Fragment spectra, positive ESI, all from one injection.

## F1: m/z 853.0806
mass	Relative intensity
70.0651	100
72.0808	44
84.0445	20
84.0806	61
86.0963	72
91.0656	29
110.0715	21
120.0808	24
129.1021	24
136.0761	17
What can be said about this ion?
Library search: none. Formula: undetermined. Small ions: 136.0761 C8H10NO+, 129.1021 C6H13N2O+, 120.0808 C8H10N+, 110.0715 C5H8N3+, 86.0963 C5H12N+, 84.0806 C5H10N+, 84.0445 C4H6NO+, 72.0808 C4H10N+, 70.0651 C4H8N+. tR 4.9 min.

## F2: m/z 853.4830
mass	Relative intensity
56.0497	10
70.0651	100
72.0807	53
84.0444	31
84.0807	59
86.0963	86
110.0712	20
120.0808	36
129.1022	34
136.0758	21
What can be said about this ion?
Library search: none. Formula: undetermined. Small ions: 136.0758 C8H10NO+, 129.1022 C6H13N2O+, 120.0808 C8H10N+, 110.0712 C5H8N3+, 86.0963 C5H12N+, 84.0807 C5H10N+, 84.0444 C4H6NO+, 72.0807 C4H10N+, 70.0651 C4H8N+, 56.0497 C3H6N+. tR 4.9 min.

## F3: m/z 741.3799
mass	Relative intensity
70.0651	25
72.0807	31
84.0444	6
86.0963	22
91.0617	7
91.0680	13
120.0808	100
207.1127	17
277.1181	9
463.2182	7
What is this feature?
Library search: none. Formula: undetermined. Small ions: 120.0808 C8H10N+, 86.0963 C5H12N+, 84.0444 C4H6NO+, 72.0807 C4H10N+, 70.0651 C4H8N+. tR 4.9 min.

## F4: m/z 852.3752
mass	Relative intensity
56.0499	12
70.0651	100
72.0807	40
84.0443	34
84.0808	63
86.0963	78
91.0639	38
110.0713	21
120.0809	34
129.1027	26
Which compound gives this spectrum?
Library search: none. Formula: undetermined. Small ions: 129.1027 C6H13N2O+, 120.0809 C8H10N+, 110.0713 C5H8N3+, 86.0963 C5H12N+, 84.0808 C5H10N+, 84.0443 C4H6NO+, 72.0807 C4H10N+, 70.0651 C4H8N+, 56.0499 C3H6N+. tR 4.9 min.

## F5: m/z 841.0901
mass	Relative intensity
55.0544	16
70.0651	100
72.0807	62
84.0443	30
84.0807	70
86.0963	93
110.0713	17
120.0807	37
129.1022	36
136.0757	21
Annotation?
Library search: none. Formula: undetermined. Small ions: 136.0757 C8H10NO+, 129.1022 C6H13N2O+, 120.0807 C8H10N+, 110.0713 C5H8N3+, 86.0963 C5H12N+, 84.0807 C5H10N+, 84.0443 C4H6NO+, 72.0807 C4H10N+, 70.0651 C4H8N+, 55.0544 C4H7+. tR 5.0 min.

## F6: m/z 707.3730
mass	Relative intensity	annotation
70.0651	100	C4H8N+
86.0964	10	C5H12N+
120.0805	9	C8H10N+
217.1332	10	C13H17N2O+
245.1296	5
263.1387	40	C14H19N2O3+
507.2607	8	C28H35N4O5+
What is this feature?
Best ion formula, uncertain: C35H52N6NaO8+. Another ion of the same compound would help confirm this. (p = 0.66). tR 5.0 min.

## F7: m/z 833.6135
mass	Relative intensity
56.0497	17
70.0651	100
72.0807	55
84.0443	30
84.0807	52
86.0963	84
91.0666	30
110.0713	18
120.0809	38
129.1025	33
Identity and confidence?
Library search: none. Formula: undetermined. Small ions: 129.1025 C6H13N2O+, 120.0809 C8H10N+, 110.0713 C5H8N3+, 86.0963 C5H12N+, 84.0807 C5H10N+, 84.0443 C4H6NO+, 72.0807 C4H10N+, 70.0651 C4H8N+, 56.0497 C3H6N+. tR 5.0 min.

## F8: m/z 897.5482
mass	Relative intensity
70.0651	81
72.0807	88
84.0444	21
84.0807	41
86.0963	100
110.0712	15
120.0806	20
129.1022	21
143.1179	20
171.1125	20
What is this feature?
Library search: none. Formula: undetermined. Small ions: 171.1125 C8H15N2O2+, 143.1179 C7H15N2O+, 129.1022 C6H13N2O+, 120.0806 C8H10N+, 110.0712 C5H8N3+, 86.0963 C5H12N+, 84.0807 C5H10N+, 84.0444 C4H6NO+, 72.0807 C4H10N+, 70.0651 C4H8N+. tR 5.0 min.

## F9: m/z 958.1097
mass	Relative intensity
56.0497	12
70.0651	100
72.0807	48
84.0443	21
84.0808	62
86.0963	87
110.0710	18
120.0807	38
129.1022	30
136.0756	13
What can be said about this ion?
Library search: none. Formula: undetermined. Small ions: 136.0756 C8H10NO+, 129.1022 C6H13N2O+, 120.0807 C8H10N+, 110.0710 C5H8N3+, 86.0963 C5H12N+, 84.0808 C5H10N+, 84.0443 C4H6NO+, 72.0807 C4H10N+, 70.0651 C4H8N+, 56.0497 C3H6N+. tR 5.0 min.

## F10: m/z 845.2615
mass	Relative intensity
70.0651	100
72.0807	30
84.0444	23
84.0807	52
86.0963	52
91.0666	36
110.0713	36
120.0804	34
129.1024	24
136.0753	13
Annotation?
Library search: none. Formula: undetermined. Small ions: 136.0753 C8H10NO+, 129.1024 C6H13N2O+, 120.0804 C8H10N+, 110.0713 C5H8N3+, 86.0963 C5H12N+, 84.0807 C5H10N+, 84.0444 C4H6NO+, 72.0807 C4H10N+, 70.0651 C4H8N+. tR 5.0 min.

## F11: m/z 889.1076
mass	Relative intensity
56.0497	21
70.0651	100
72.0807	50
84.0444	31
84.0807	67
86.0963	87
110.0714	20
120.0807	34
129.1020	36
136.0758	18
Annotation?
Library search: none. Formula: undetermined. Small ions: 136.0758 C8H10NO+, 129.1020 C6H13N2O+, 120.0807 C8H10N+, 110.0714 C5H8N3+, 86.0963 C5H12N+, 84.0807 C5H10N+, 84.0444 C4H6NO+, 72.0807 C4H10N+, 70.0651 C4H8N+, 56.0497 C3H6N+. tR 5.0 min.

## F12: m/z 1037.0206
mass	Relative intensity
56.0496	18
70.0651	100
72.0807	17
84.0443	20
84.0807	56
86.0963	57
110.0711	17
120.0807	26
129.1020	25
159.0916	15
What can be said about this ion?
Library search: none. Formula: undetermined. Small ions: 159.0916 C10H11N2+, 129.1020 C6H13N2O+, 120.0807 C8H10N+, 110.0711 C5H8N3+, 86.0963 C5H12N+, 84.0807 C5H10N+, 84.0443 C4H6NO+, 72.0807 C4H10N+, 70.0651 C4H8N+, 56.0496 C3H6N+. tR 5.0 min.

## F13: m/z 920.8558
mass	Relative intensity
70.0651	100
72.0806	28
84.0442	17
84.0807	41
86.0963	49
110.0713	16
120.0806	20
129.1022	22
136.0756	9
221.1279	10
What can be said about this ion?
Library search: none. Formula: undetermined. Small ions: 136.0756 C8H10NO+, 129.1022 C6H13N2O+, 120.0806 C8H10N+, 110.0713 C5H8N3+, 86.0963 C5H12N+, 84.0807 C5H10N+, 84.0442 C4H6NO+, 72.0806 C4H10N+, 70.0651 C4H8N+. tR 5.0 min.

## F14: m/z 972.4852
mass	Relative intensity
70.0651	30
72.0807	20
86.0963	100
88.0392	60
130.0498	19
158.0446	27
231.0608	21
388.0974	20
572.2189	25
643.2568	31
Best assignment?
Best ion formula, uncertain: C50H67N8O12+. What was isolated is the M+1 isotope of that ion. (p = 0.62). tR 5.1 min.

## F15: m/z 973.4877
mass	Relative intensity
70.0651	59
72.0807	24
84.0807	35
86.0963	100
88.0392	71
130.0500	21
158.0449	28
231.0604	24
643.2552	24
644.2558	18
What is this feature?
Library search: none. Formula: undetermined. Small ions: 158.0449 C6H8NO4+, 130.0500 C5H8NO3+, 88.0392 C3H6NO2+, 86.0963 C5H12N+, 84.0807 C5H10N+, 72.0807 C4H10N+, 70.0651 C4H8N+. tR 5.1 min.

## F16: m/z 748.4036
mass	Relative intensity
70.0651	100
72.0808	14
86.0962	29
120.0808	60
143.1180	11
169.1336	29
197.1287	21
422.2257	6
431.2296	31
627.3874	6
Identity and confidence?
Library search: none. Formula: undetermined. Small ions: 169.1336 C9H17N2O+, 143.1180 C7H15N2O+, 120.0808 C8H10N+, 86.0962 C5H12N+, 72.0808 C4H10N+, 70.0651 C4H8N+. tR 5.1 min.

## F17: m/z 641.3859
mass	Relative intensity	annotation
60.0445	15	C2H6NO+
70.0651	44	C4H8N+
72.0807	7	C4H10N+
86.0963	100	C5H12N+
183.0763	11	C8H11N2O3+
201.0869	7	C8H13N2O4+
229.1543	24	C11H21N2O3+
296.1602	12	C14H22N3O4+
314.1704	48	C14H24N3O5+
413.2389	15	C19H33N4O6+
Which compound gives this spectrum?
Likely formula C30H52N6O9 ([M+H]+, ion C30H53N6O9+). (p = 0.80). tR 5.1 min.

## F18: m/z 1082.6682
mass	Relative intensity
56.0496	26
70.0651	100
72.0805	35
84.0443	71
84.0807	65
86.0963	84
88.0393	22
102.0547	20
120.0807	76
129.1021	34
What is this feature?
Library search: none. Formula: undetermined. Small ions: 129.1021 C6H13N2O+, 120.0807 C8H10N+, 102.0547 C4H8NO2+, 88.0393 C3H6NO2+, 86.0963 C5H12N+, 84.0807 C5H10N+, 84.0443 C4H6NO+, 72.0805 C4H10N+, 70.0651 C4H8N+, 56.0496 C3H6N+. tR 5.1 min.

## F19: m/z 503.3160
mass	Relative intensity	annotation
95.0854	11	C7H11+
107.0853	16	C8H11+
119.0854	9	C9H11+
121.1011	17	C9H13+
126.0218	19	C2H8NO3S+
133.1011	15	C10H13+
145.1009	12	C11H13+
201.1634	10	C15H21+
325.2513	14	C23H33O+
450.2668	100	C25H40NO4S+ loss of 2 H2O + NH3
What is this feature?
Tentatively CC(CC(=O)NCCS(=O)(=O)O)C1CCC2C3C(O)CC4CC(O)CCC4(C)C3CCC12C (C25H43NO6S, [M+NH4]+). Likely class: Steroids and steroid derivatives. (p = 0.60). tR 5.2 min.
Ranked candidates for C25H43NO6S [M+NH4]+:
- CC(CC(=O)NCCS(=O)(=O)O)C1CCC2C3C(O)CC4CC(O)CCC4(C)C3CCC12C 0.60
- CC(CC(=O)NCCS(=O)(=O)O)C1CCC2C1C(C)CC1C2C(O)CC2CC(O)CCC21C 0.08
- none of these 0.32

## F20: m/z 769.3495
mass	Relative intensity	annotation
120.0806	100	C8H10N+
160.0754	13	C10H10NO+
202.0859	15	C12H12NO2+
219.1124	8	C12H15N2O2+
261.1229	5	C14H17N2O3+
263.1023	11	C13H15N2O4+
320.1601	5	C16H22N3O4+
433.1709	9
534.2188	9	C24H32N5O9+
734.3161	6	C36H44N7O10+ loss of H2O + NH3
What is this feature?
Best ion formula, uncertain: C36H49N8O11+. Another ion of the same compound would help confirm this. (p = 0.83). tR 5.2 min.

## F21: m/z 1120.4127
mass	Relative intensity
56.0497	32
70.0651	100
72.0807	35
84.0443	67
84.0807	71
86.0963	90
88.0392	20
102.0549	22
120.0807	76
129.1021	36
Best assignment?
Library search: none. Formula: undetermined. Small ions: 129.1021 C6H13N2O+, 120.0807 C8H10N+, 102.0549 C4H8NO2+, 88.0392 C3H6NO2+, 86.0963 C5H12N+, 84.0807 C5H10N+, 84.0443 C4H6NO+, 72.0807 C4H10N+, 70.0651 C4H8N+, 56.0497 C3H6N+. tR 5.2 min.

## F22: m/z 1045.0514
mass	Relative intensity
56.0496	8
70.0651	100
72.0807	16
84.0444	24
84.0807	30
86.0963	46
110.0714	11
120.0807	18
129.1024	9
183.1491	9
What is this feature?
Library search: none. Formula: undetermined. Small ions: 129.1024 C6H13N2O+, 120.0807 C8H10N+, 110.0714 C5H8N3+, 86.0963 C5H12N+, 84.0807 C5H10N+, 84.0444 C4H6NO+, 72.0807 C4H10N+, 70.0651 C4H8N+, 56.0496 C3H6N+. tR 5.2 min.

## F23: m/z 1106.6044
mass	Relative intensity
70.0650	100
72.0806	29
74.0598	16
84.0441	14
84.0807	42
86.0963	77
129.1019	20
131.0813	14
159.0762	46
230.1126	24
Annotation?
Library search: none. Formula: undetermined. Small ions: 159.0762 C6H11N2O3+, 131.0813 C5H11N2O2+, 129.1019 C6H13N2O+, 86.0963 C5H12N+, 84.0807 C5H10N+, 84.0441 C4H6NO+, 74.0598 C3H8NO+, 72.0806 C4H10N+, 70.0650 C4H8N+. tR 5.2 min.

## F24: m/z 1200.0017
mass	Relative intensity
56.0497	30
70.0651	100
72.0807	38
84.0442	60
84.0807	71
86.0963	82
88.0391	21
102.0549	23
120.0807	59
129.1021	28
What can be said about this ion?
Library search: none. Formula: undetermined. Small ions: 129.1021 C6H13N2O+, 120.0807 C8H10N+, 102.0549 C4H8NO2+, 88.0391 C3H6NO2+, 86.0963 C5H12N+, 84.0807 C5H10N+, 84.0442 C4H6NO+, 72.0807 C4H10N+, 70.0651 C4H8N+, 56.0497 C3H6N+. tR 5.2 min.

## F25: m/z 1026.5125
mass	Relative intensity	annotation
70.0651	100	C4H8N+
72.0808	12	C4H10N+
84.0443	15	C4H6NO+
84.0807	24	C5H10N+
86.0964	21	C5H12N+
120.0807	82	C8H10N+
127.0866	13
155.0813	26
373.1872	12	C19H33O3S2+
601.3323	13
What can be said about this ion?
Best ion formula, uncertain: C48H84NO18S2+. Another ion of the same compound would help confirm this. (p = 0.57). tR 5.3 min.

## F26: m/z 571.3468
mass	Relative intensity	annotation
81.0698	16	C6H9+
95.0857	12	C7H11+
119.0854	12	C9H11+
133.1010	12	C10H13+
135.1168	12	C10H15+
147.1171	12	C11H15+
159.1167	27	C12H15+
337.2518	12
355.2625	100
373.2733	55	C24H37O3+
Annotation?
Likely formula C30H50O10 ([M+H]+, ion C30H51O10+). Likely class: Steroids and steroid derivatives. (p = 0.94). tR 5.3 min.
Ranked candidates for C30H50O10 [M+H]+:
- CC(CCC(=O)O)C1CCC2C3C(O)C(O)C4CC(OC5OC(CO)C(O)C(O)C5O)CCC4(C)C3CCC12C 0.10
- CC(CCC(=O)O)C1CCC2C3C(O)C(OC4OC(CO)C(O)C(O)C4O)C4CC(O)CCC4(C)C3CCC12C (in silico) 0.06
- none of these 0.84

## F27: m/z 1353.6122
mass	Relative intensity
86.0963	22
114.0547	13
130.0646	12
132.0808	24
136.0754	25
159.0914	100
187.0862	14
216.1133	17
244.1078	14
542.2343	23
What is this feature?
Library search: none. Formula: undetermined. Small ions: 159.0914 C10H11N2+, 136.0754 C8H10NO+, 132.0808 C9H10N+, 130.0646 C9H8N+, 114.0547 C5H8NO2+, 86.0963 C5H12N+. tR 5.3 min.

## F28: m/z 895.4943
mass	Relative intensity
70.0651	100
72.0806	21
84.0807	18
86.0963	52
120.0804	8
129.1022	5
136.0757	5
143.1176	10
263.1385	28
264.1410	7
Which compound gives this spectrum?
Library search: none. Formula: undetermined. Small ions: 143.1176 C7H15N2O+, 136.0757 C8H10NO+, 129.1022 C6H13N2O+, 120.0804 C8H10N+, 86.0963 C5H12N+, 84.0807 C5H10N+, 72.0806 C4H10N+, 70.0651 C4H8N+. tR 5.3 min.

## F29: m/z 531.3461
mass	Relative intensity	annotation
95.0854	18	C7H11+
124.0426	100	C3H10NO2S+
126.0219	89	C2H8NO3S+
145.1011	15	C11H13+
159.1168	23	C12H15+
335.2344	17
337.2509	17	C16H37N2O3S+
460.2866	21	C27H42NO3S+ loss of H9NO3
478.2964	64	C27H44NO4S+ loss of 2 H2O + NH3
496.2716	89
Annotation?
[M+NH4]+ of C27H47NO6S; a weak lead is CC(CCC(=O)NCCS(C)(=O)=O)C1CCC2C3C(O)CC4CC(O)CCC4(C)C3CC(O)C12C or something close to it. Likely class: Steroids and steroid derivatives. (p = 0.51). tR 5.3 min.
Ranked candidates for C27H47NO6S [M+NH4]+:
- CC(CCC(=O)NCCS(C)(=O)=O)C1CCC2C3C(O)CC4CC(O)CCC4(C)C3CC(O)C12C 0.15
- CC(CCC(=O)NCCS(=O)(=O)O)C1CCC2C3C(CCC12C)C1(C)CCC(O)CC1CC3(C)O 0.07
- CC(CCC(=O)NCCS(C)(=O)=O)C1CCC2C3C(O)C(O)C4CC(O)CCC4(C)C3CCC12C (in silico) 0.04
- none of these 0.74

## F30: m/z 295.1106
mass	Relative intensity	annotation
86.0060	21	C3H4NS+
107.0858	24	C8H11+
116.0166	17	C4H6NOS+
119.0856	14	C9H11+
134.0966	67	C9H12N+
145.0890	27	C10H11N+•
146.0972	23	C10H12N+
192.0857	15
192.1024	40	C11H14NO2+
295.1108	100	precursor
Identity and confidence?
Likely formula C14H18N2O3S ([M+H]+, ion C14H19N2O3S+). Likely class: Carboxylic acids and derivatives. (p = 0.89). tR 5.3 min.

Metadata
Source: Mus musculus
Acquired on: Q Exactive
Study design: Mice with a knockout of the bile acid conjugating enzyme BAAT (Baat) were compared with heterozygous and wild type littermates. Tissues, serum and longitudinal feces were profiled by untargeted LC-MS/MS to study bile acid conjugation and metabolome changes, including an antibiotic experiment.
Genotype: Baat knockout
Material: jejunum
Extract: 70% methanol
Project: BAAT knockout mouse metabolome
Repository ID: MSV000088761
